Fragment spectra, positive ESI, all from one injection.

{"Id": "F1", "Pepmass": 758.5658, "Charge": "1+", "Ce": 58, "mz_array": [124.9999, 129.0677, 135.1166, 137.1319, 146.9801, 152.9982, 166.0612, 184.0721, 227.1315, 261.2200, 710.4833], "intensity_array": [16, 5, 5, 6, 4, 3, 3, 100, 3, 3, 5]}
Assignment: C42H81NO8P+; most likely C42H80NO8P as [M+H]+. No structure assigned. Class: Glycerophospholipids. tR 12.4 min.
Peak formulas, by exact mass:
m/z 124.9999 C2H6O4P+
m/z 135.1166 C10H15+
m/z 137.1319 C10H17+
m/z 184.0721 C5H15NO4P+

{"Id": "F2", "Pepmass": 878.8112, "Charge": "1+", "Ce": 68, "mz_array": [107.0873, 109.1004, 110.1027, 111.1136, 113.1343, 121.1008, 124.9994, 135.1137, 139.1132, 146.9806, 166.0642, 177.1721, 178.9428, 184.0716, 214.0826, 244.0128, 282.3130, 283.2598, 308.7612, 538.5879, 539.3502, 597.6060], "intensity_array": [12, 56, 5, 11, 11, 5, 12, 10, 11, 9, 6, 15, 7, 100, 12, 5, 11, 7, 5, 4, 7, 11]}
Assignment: Fragments with one fitting formula: 121.1008 C9H13+, 109.1004 C8H13+. Formula: undetermined. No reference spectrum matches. tR 12.4 min.

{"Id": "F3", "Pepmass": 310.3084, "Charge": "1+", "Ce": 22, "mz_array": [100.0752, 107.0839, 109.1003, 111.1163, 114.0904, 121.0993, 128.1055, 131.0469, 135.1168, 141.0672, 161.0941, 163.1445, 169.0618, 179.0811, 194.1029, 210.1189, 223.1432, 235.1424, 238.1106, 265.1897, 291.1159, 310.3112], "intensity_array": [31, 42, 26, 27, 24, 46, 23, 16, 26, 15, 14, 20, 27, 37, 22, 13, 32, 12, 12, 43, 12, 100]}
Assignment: Fragments with one fitting formula: 114.0904 C6H12NO+, 111.1163 C8H15+, 109.1003 C8H13+, 100.0752 C5H10NO+. Formula: undetermined. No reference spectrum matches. tR 12.4 min.

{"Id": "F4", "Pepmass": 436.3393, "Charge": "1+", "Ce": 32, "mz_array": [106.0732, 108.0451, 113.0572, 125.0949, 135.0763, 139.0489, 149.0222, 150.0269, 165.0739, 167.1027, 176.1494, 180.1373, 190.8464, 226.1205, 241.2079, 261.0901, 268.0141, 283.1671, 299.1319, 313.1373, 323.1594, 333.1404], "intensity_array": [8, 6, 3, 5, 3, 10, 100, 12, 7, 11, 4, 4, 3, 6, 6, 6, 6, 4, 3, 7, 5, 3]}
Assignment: Best ion formula, uncertain: C26H46NO4+. Class: Benzene and substituted derivatives. tR 12.5 min.
Peak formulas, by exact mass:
m/z 125.0949 C8H13O+
m/z 149.0222 C8H5O3+
m/z 226.1205 C15H16NO+

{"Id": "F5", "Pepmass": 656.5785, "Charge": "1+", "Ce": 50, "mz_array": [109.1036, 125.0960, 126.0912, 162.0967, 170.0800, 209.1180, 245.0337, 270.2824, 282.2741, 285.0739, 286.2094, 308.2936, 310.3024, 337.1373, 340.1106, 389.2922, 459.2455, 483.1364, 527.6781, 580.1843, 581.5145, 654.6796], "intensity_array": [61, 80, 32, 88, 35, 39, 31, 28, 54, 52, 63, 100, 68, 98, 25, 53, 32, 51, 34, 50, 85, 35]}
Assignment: Best ion formula, uncertain: C39H78NO6+. Much of the strong signal is not assigned to this ion. tR 12.5 min.

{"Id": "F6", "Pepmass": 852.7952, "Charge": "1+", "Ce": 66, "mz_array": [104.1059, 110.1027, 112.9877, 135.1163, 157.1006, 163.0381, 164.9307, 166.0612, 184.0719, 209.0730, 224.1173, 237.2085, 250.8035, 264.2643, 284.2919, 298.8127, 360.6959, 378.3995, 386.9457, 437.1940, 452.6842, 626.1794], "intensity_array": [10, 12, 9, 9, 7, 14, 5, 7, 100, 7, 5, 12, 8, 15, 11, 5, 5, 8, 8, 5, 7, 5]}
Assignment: Fragments with one fitting formula: 157.1006 C12H13+, 135.1163 C10H15+, 104.1059 C5H14NO+. Formula: undetermined. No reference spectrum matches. tR 12.5 min.

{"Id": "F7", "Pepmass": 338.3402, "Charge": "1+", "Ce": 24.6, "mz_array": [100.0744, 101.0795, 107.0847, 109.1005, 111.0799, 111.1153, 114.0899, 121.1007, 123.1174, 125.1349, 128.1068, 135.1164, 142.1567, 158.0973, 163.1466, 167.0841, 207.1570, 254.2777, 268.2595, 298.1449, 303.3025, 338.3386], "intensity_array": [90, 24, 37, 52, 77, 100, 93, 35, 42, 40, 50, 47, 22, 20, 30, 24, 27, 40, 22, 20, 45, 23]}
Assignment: C22H44NO+; most likely C22H43NO as [M+H]+. No structure assigned. Class: Fatty Acyls. tR 12.5 min.
Peak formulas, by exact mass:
m/z 100.0744 C5H10NO+
m/z 107.0847 C8H11+
m/z 109.1005 C8H13+
m/z 111.0799 C7H11O+
m/z 111.1153 C8H15+
m/z 114.0899 C6H12NO+
m/z 121.1007 C9H13+
m/z 128.1068 C7H14NO+
m/z 135.1164 C10H15+
m/z 163.1466 C12H19+
m/z 303.3025 C22H39+
m/z 338.3386 precursor

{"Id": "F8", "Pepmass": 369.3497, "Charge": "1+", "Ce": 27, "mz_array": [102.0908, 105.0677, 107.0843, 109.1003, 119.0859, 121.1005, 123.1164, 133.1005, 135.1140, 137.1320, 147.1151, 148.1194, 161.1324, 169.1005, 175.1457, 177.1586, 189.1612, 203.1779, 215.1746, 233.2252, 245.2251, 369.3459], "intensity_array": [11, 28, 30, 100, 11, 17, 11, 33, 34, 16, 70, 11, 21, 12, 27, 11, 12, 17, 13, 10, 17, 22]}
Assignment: Best ion formula, uncertain: C27H45+. tR 12.5 min.
Peak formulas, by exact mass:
m/z 107.0843 C8H11+
m/z 109.1003 C8H13+
m/z 121.1005 C9H13+
m/z 123.1164 C9H15+
m/z 133.1005 C10H13+
m/z 137.1320 C10H17+
m/z 147.1151 C11H15+
m/z 161.1324 C12H17+
m/z 203.1779 C15H23+
m/z 233.2252 C17H29+
m/z 245.2251 C18H29+
m/z 369.3459 precursor

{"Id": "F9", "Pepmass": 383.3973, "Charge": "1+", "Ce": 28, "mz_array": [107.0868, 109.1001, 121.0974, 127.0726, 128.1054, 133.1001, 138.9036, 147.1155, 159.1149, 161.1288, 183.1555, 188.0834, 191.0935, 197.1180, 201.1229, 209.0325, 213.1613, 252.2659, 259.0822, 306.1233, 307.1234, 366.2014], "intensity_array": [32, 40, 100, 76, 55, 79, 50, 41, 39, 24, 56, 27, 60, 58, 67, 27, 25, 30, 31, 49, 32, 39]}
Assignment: Fragments with one fitting formula: 147.1155 C11H15+, 133.1001 C10H13+, 109.1001 C8H13+. Formula: undetermined. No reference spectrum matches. tR 12.6 min.

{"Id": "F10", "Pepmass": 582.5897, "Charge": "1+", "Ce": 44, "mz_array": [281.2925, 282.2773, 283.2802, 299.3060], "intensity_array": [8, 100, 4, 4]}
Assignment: Best ion formula, uncertain: C36H76N3O2+. tR 12.6 min.
Possible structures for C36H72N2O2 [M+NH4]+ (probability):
43% N-[2-(hexadecanoylamino)ethyl]octadecanamide, CCCCCCCCCCCCCCCCCC(=O)NCCNC(=O)CCCCCCCCCCCCCCC
57% something else
Peak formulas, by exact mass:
m/z 281.2925 C18H37N2+
m/z 282.2773 C18H36NO+

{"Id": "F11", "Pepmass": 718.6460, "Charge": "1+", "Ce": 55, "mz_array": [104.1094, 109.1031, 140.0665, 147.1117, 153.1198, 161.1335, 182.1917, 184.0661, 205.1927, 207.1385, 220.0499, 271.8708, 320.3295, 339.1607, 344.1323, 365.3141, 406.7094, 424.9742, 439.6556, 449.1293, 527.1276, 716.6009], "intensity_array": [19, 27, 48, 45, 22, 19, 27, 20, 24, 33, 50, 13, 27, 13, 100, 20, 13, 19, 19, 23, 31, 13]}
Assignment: Best ion formula, uncertain: C49H84NO2+. Much of the strong signal is not assigned to this ion. tR 12.6 min.

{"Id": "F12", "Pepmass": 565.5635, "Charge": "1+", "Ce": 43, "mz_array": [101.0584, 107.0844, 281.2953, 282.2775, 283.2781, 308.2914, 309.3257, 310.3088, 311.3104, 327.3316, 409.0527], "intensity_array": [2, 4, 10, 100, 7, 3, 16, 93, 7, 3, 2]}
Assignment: [M+H]+ of C36H72N2O2; probably N-[2-(hexadecanoylamino)ethyl]octadecanamide, CCCCCCCCCCCCCCCCCC(=O)NCCNC(=O)CCCCCCCCCCCCCCC or a near isomer. Class: Fatty Acyls. tR 12.6 min.
Possible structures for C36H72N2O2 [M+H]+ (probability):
73% N-[2-(hexadecanoylamino)ethyl]octadecanamide, CCCCCCCCCCCCCCCCCC(=O)NCCNC(=O)CCCCCCCCCCCCCCC
27% something else
Peak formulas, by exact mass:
m/z 282.2775 C18H36NO+
m/z 309.3257 C20H41N2+
m/z 310.3088 C20H40NO+

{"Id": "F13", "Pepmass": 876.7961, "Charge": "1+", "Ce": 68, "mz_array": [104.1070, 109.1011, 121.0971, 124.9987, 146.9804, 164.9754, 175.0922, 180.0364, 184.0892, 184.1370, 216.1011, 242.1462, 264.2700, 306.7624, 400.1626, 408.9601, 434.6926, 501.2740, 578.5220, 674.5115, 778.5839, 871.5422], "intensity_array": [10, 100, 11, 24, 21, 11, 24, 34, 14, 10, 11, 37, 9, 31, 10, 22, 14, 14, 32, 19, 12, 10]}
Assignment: Best ion formula, uncertain: C55H106NO6+. Much of the strong signal is not assigned to this ion. tR 12.6 min.

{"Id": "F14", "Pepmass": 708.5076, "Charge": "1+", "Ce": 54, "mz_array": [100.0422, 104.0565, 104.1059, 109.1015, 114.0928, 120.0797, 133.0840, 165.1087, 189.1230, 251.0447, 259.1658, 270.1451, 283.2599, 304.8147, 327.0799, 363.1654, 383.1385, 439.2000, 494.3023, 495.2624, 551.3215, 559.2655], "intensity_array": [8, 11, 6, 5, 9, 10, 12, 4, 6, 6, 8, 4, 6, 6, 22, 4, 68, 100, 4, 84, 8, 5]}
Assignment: Fragments with one fitting formula: 120.0797 C8H10N+, 104.1059 C5H14NO+. Formula: undetermined. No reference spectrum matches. tR 12.7 min.

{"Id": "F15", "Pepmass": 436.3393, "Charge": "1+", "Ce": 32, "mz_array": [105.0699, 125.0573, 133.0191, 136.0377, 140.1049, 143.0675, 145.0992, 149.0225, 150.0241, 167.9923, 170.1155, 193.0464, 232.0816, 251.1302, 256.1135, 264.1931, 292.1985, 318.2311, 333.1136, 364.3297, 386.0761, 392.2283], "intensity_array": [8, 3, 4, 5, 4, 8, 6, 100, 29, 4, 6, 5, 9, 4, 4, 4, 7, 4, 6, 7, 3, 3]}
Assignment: Best ion formula, uncertain: C26H46NO4+. Class: Benzene and substituted derivatives. tR 12.7 min.
Peak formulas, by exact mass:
m/z 105.0699 C8H9+
m/z 149.0225 C8H5O3+

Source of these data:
Source: Homo sapiens
MS platform: Agilent 6550 QTOF
Material: follicular fluid
Clinical group: unexplained infertility
Method: RPLC positive mode
Sample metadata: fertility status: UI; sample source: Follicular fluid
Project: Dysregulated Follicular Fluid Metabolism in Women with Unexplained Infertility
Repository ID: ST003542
